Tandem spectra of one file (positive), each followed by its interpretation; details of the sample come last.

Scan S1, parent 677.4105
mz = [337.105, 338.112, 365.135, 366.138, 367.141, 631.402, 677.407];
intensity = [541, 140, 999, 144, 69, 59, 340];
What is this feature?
Formula candidates: C35H57N4O9+ (71% of fragment height). Eluted at 6.1 min.

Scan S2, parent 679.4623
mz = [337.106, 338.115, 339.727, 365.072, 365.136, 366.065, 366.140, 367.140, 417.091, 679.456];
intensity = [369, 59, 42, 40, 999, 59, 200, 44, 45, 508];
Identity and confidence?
Tentative composition C33H68NaO12+. This ion alone may not settle the call. Eluted at 5.2 min.

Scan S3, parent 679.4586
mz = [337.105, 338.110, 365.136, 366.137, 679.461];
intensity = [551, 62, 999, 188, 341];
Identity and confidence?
Tentative composition C33H68NaO12+. This ion alone may not settle the call. Eluted at 5.2 min.

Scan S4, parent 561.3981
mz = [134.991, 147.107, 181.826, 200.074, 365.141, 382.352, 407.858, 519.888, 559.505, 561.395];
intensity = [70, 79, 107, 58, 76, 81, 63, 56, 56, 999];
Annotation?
Tentative composition C28H58NaO9+. Eluted at 6.4 min.

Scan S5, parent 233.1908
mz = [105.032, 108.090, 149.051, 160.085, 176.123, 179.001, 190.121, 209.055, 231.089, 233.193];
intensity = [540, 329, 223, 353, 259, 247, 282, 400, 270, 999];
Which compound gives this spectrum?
Tentative composition C16H25O+. This scan alone may not settle the call. Eluted at 6.4 min.

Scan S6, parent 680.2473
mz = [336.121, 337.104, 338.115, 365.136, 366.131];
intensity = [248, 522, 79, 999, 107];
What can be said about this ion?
Tentative composition C35H35N8O5S+. What was isolated is the M+1 isotope of that ion. Confidence 0.56. Eluted at 5.0 min.

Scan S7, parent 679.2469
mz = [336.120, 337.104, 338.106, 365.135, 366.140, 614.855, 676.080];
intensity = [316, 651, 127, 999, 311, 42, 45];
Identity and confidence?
Tentative composition C35H35N8O5S+. This scan alone may not settle the call. Confidence 0.62. Eluted at 5.0 min.
Annotated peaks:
  336.120 = C16H14N7O2+
Candidates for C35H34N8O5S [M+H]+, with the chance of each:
  [C-]#[N+]C(=Cc1cc2c(s1)-c1ccc(N(C)CCOC(=O)NCc3ccc(COc4nc(N)nc5nc[nH]c45)cc3)cc1C2(C)C)C(=O)OC (0.14)
  COC(=O)C(C#N)=Cc1cc2c(s1)-c1ccc(N(C)CCOC(=O)NCc3ccc(COc4nc(N)nc5nc[nH]c45)cc3)cc1C2(C)C (0.07)
  something else (0.79)

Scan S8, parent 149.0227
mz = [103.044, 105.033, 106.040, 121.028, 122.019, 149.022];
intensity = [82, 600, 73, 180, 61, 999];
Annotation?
Tentative composition C8H5O3+. Confidence 0.66. Eluted at 6.2 min.
Annotated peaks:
  149.022 = C8H5O3+ precursor
  121.028 = C7H5O2+ loss of CO
  105.033 = C7H5O+ loss of CO2

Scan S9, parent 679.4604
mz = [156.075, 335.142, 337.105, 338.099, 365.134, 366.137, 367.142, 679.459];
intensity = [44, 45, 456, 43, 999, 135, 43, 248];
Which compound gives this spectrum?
Tentative composition C33H68NaO12+. This ion alone may not settle the call. Eluted at 5.2 min.

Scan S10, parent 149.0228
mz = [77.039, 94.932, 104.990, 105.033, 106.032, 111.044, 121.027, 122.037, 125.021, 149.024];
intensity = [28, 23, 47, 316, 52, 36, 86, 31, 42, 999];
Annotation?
Composition C8H5O3+; not identified further. This scan alone may not settle the call. Confidence 0.97. Eluted at 6.1 min.
Annotated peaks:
  149.024 = C8H5O3+ precursor
  121.027 = C7H5O2+ loss of CO
  105.033 = C7H5O+ loss of CO2
  77.039 = C6H5+ loss of C2O3

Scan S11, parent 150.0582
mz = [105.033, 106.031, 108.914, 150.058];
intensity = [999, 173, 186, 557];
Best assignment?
Ion C5H12NO2S+, likely [M+H]+ of C5H11NO2S; structure open. Eluted at 5.4 min.

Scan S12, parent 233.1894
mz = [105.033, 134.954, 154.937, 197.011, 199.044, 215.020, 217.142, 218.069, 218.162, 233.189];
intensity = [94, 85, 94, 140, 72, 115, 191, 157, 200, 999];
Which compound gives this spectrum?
Tentative composition C16H25O+. This scan alone may not settle the call. Eluted at 6.3 min.

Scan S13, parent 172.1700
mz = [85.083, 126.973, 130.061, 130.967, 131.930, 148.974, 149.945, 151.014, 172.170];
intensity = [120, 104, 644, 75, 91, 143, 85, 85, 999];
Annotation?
Tentative composition C10H22NO+. Eluted at 5.7 min.

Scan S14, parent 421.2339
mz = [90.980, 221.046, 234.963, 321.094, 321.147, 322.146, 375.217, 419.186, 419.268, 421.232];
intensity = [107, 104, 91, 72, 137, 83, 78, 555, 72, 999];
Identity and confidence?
Composition C18H39NaO7P+; not identified further. This scan alone may not settle the call. Eluted at 6.0 min.

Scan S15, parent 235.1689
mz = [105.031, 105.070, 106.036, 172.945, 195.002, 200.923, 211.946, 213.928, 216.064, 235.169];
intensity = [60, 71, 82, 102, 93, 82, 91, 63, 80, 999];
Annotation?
Composition C15H23O2+; not identified further. This scan alone may not settle the call. Eluted at 5.8 min.

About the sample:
Acquired on: maXis
Study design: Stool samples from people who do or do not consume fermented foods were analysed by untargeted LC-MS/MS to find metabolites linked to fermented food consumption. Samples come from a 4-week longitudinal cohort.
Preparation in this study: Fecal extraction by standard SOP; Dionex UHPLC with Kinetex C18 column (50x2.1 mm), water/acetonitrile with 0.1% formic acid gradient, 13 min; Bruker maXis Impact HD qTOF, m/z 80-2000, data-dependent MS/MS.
Run type: pooled QC
Title: Danone fermentation study
